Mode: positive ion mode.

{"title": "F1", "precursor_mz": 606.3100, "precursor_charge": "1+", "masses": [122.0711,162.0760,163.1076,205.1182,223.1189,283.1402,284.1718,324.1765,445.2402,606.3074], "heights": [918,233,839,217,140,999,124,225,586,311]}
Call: Tentative formulas, best first: C24H44N7O11+ (score 0.30, explains 100%). By mass alone: 163.1076 C6H15N2O3+, 162.0760 C6H12NO4+, 122.0711 C6H8N3+. Elutes at 0.7 min.

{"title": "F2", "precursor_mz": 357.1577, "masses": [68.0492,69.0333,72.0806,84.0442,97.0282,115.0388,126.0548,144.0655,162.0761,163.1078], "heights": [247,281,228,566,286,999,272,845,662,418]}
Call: Tentative formulas, best first: C16H26N2O5P+ (score 0.48, explains 100%). By mass alone: 162.0761 C6H12NO4+, 144.0655 C6H10NO3+, 115.0388 C5H7O3+. Elutes at 0.7 min.

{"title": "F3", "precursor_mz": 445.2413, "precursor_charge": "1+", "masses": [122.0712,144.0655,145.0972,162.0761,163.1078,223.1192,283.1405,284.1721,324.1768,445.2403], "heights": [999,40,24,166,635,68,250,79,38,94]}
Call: Tentative formulas, best first: C18H33N6O7+ (score 0.09, explains 98%). By mass alone: 163.1078 C6H15N2O3+, 162.0761 C6H12NO4+, 122.0712 C6H8N3+. Elutes at 0.7 min.

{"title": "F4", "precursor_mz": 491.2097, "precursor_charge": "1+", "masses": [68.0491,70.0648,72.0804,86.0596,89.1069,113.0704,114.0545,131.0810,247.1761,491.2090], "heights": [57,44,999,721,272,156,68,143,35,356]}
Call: Tentative formulas, best first: C18H31N6O10+ (score 0.33, explains 100%). By mass alone: 89.1069 C4H13N2+, 86.0596 C4H8NO+, 72.0804 C4H10N+. Elutes at 0.9 min.

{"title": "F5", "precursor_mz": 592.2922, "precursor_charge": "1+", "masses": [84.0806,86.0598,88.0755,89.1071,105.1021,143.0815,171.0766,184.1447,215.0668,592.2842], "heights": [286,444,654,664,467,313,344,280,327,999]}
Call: By mass alone: 105.1021 C4H13N2O+, 89.1071 C4H13N2+, 88.0755 C4H10NO+. Elutes at 0.9 min.

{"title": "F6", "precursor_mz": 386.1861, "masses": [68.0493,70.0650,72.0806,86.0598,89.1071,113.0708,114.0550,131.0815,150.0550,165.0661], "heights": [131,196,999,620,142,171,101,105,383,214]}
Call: Tentative formulas, best first: C16H28N5O4S+ (score 0.35, explains 95%); C24H24N3O2+ (score 0.09, explains 86%). By mass alone: 86.0598 C4H8NO+, 72.0806 C4H10N+, 70.0650 C4H8N+. Commonly read as 70.0650 (proline immonium), though other structures fit. Elutes at 0.9 min.

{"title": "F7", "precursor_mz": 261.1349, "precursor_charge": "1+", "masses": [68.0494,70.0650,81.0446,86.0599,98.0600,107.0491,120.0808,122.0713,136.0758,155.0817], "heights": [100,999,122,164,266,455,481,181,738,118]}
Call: Tentative formulas, best first: C13H17N4O2+ (score 0.78, explains 96%). The first would be C13H16N4O2 as [M+H]+. By mass alone: 136.0758 C8H10NO+, 120.0808 C8H10N+, 70.0650 C4H8N+. Commonly read as 136.0758 (tyrosine immonium), 120.0808 (phenylalanine immonium), 70.0650 (proline immonium), though other structures fit. Elutes at 0.9 min.

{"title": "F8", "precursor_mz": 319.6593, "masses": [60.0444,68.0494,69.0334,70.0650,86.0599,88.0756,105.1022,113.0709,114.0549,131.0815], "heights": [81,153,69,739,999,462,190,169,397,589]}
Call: By mass alone: 88.0756 C4H10NO+, 86.0599 C4H8NO+, 70.0650 C4H8N+. Commonly read as 70.0650 (proline immonium), though other structures fit. Elutes at 1.0 min.

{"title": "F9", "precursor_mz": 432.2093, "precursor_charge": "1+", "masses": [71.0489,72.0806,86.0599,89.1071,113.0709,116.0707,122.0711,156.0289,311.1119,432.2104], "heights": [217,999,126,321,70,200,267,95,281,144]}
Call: Ion formula probably C17H30N5O8+. Another ion of the same compound would help confirm this. (p = 0.87). Elutes at 1.0 min.

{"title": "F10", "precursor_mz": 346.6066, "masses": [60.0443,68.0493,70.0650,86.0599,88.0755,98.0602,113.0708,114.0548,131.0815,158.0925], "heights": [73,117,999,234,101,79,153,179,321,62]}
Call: By mass alone: 131.0815 C5H11N2O2+, 86.0599 C4H8NO+, 70.0650 C4H8N+. Commonly read as 70.0650 (proline immonium), though other structures fit. Elutes at 1.0 min.

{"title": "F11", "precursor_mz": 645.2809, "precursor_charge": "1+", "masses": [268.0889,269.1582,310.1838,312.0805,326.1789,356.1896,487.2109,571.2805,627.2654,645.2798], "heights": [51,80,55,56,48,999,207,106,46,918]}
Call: C23H42N8NaO12+; most likely C23H42N8O12 as [M+Na]+. No structure assigned. Another ion of the same compound would help confirm this. (p = 0.73). Elutes at 1.0 min.

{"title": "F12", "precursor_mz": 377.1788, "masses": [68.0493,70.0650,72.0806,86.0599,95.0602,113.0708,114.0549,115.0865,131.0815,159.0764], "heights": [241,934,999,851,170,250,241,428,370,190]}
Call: By mass alone: 86.0599 C4H8NO+, 72.0806 C4H10N+, 70.0650 C4H8N+. Commonly read as 70.0650 (proline immonium), though other structures fit. Elutes at 1.1 min.

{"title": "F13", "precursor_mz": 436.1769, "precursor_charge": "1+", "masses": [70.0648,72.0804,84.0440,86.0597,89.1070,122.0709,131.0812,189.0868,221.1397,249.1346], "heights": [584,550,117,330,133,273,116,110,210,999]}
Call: Tentative formulas, best first: C26H22N5O2+ (score 0.24, explains 90%). By mass alone: 86.0597 C4H8NO+, 72.0804 C4H10N+, 70.0648 C4H8N+. Commonly read as 70.0648 (proline immonium), though other structures fit. Elutes at 1.1 min.

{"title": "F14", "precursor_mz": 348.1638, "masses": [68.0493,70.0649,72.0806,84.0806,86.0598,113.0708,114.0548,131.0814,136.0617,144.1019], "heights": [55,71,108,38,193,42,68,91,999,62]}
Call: By mass alone: 136.0617 C5H6N5+, 86.0598 C4H8NO+, 72.0806 C4H10N+. Commonly read as 136.0617 (protonated adenine), though other structures fit. Elutes at 1.1 min.

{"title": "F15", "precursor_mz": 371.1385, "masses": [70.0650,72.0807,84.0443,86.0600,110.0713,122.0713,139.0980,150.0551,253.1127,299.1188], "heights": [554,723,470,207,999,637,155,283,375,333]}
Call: Tentative formulas, best first: C18H20ClN6O+ (score 0.38, explains 84%); C15H23N4O5S+ (score 0.27, explains 94%). By mass alone: 122.0713 C6H8N3+, 110.0713 C5H8N3+, 72.0807 C4H10N+. Commonly read as 110.0713 (histidine immonium), though other structures fit. Elutes at 1.1 min.

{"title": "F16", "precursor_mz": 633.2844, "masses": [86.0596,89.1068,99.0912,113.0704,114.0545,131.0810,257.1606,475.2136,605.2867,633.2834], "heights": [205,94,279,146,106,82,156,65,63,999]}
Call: Ion formula probably C24H41N8O12+. Another ion of the same compound would help confirm this. (p = 0.67). Elutes at 1.1 min.

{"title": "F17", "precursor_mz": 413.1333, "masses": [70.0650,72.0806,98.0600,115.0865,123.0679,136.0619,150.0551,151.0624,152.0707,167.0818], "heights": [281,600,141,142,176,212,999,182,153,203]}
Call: By mass alone: 136.0619 C5H6N5+, 72.0806 C4H10N+, 70.0650 C4H8N+. Commonly read as 136.0619 (protonated adenine), 70.0650 (proline immonium), though other structures fit. Elutes at 1.2 min.

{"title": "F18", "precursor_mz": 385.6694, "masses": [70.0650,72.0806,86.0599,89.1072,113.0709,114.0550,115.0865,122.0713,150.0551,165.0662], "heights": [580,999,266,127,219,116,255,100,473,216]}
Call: By mass alone: 86.0599 C4H8NO+, 72.0806 C4H10N+, 70.0650 C4H8N+. Commonly read as 70.0650 (proline immonium), though other structures fit. Elutes at 1.2 min.

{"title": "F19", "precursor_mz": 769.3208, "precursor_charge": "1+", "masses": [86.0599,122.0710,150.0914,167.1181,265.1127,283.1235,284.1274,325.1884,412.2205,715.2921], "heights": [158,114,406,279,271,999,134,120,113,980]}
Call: By mass alone: 167.1181 C9H15N2O+, 150.0914 C9H12NO+, 86.0599 C4H8NO+. Elutes at 1.3 min.

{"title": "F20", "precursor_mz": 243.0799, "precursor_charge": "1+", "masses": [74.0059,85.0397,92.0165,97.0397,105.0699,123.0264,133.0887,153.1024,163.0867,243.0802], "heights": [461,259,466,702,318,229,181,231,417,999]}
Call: Ion formula probably C10H15N2O3S+. (p = 0.75). Elutes at 1.5 min.

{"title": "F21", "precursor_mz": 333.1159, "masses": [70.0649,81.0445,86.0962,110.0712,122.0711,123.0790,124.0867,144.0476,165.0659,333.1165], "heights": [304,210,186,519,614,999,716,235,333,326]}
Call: Tentative formulas, best first: C10H17N6O7+ (score 0.27, explains 92%). By mass alone: 124.0867 C6H10N3+, 122.0711 C6H8N3+, 110.0712 C5H8N3+. Commonly read as 110.0712 (histidine immonium), though other structures fit. Elutes at 1.5 min.

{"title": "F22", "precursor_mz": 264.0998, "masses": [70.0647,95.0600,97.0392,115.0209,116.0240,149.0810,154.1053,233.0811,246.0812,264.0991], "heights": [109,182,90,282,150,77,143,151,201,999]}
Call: Ion formula probably C12H15N4OS+. What was isolated is the M+1 isotope of that ion. Elutes at 1.5 min.

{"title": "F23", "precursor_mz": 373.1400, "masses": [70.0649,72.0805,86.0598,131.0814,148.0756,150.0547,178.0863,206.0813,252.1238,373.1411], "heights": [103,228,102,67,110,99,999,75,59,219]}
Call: Ion formula probably C19H21N2O6+. (p = 0.83). Elutes at 1.5 min.

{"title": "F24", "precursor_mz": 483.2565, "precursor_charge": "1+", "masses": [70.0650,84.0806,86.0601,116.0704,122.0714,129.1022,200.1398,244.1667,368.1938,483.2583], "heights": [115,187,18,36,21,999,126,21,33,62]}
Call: Ion formula probably C21H35N6O7+. Another ion of the same compound would help confirm this. (p = 0.69). Elutes at 1.6 min.

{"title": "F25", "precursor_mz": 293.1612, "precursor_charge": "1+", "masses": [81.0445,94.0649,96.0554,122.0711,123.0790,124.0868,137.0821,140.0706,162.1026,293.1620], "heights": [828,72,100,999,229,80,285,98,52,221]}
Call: Ion formula probably C14H21N4O3+. (p = 0.60). Elutes at 1.6 min.
Structure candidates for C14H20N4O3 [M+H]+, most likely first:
- CC(=O)OCCC=C(C)N(C=O)Cc1cnc(C)nc1N (0.37)
- something else (0.63)

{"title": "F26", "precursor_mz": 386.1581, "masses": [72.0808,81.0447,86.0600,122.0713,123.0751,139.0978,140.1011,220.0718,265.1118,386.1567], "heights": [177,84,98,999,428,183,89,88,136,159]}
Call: By mass alone: 139.0978 C6H11N4+, 122.0713 C6H8N3+, 72.0808 C4H10N+. Elutes at 1.6 min.

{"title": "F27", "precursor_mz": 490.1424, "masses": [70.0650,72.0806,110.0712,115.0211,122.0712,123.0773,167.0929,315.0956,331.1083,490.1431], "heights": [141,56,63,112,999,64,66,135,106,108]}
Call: By mass alone: 167.0929 C7H11N4O+, 122.0712 C6H8N3+, 70.0650 C4H8N+. Elutes at 1.6 min.

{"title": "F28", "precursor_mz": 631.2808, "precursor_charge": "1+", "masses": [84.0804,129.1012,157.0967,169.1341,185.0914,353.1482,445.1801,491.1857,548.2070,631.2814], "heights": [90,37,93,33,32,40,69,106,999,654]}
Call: By mass alone: 157.0967 C7H13N2O2+, 84.0804 C5H10N+. Elutes at 1.7 min.

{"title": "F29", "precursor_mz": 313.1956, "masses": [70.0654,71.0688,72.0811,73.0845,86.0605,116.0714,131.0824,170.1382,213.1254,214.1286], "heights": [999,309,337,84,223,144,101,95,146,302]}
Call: Likely Val-pro-pro, CC(C)C(N)C(=O)N1CCCC1C(=O)N1CCCC1C(=O)O or a close isomer (C15H25N3O4, [M+H]+). Class: Polypeptides. What was isolated is the M+1 isotope of that ion. (p = 0.70). Elutes at 1.7 min.

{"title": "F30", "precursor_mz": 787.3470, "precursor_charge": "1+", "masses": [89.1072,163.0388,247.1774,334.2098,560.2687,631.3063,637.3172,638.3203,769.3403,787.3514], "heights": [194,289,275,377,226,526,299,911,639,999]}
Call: By mass alone: 89.1072 C4H13N2+. Elutes at 1.7 min.

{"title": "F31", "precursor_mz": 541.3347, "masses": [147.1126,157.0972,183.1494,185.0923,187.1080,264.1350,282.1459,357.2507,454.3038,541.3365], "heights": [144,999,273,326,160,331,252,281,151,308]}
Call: Ion formula probably C25H45N6O7+. (p = 0.59). Elutes at 1.7 min.

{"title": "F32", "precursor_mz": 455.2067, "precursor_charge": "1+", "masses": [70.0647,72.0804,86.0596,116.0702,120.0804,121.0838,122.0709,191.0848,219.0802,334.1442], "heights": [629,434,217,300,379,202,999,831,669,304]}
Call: By mass alone: 122.0709 C6H8N3+, 72.0804 C4H10N+, 70.0647 C4H8N+. Commonly read as 70.0647 (proline immonium), though other structures fit. Elutes at 1.8 min.

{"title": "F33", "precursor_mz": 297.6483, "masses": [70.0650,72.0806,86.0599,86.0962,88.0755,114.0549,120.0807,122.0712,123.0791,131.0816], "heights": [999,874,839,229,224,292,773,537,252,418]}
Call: By mass alone: 86.0599 C4H8NO+, 72.0806 C4H10N+, 70.0650 C4H8N+. Commonly read as 70.0650 (proline immonium), though other structures fit. Elutes at 1.8 min.

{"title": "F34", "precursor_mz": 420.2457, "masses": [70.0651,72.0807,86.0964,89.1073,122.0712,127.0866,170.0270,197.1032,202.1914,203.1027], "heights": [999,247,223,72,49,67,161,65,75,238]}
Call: Tentative formulas, best first: C17H34N5O7+ (score 0.24, explains 88%). By mass alone: 86.0964 C5H12N+, 72.0807 C4H10N+, 70.0651 C4H8N+. Commonly read as 86.0964 (leucine or isoleucine immonium), 70.0651 (proline immonium), though other structures fit. Elutes at 1.9 min.

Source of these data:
Sample origin: Burkholderia
Acquired on: Orbitrap ID-X
Study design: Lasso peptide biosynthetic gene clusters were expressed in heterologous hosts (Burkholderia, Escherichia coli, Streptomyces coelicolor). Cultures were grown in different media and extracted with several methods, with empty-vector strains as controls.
This injection: method: Orbitrap ID-X LC-MS/MS; extract: XAD resin; medium: M9
Study: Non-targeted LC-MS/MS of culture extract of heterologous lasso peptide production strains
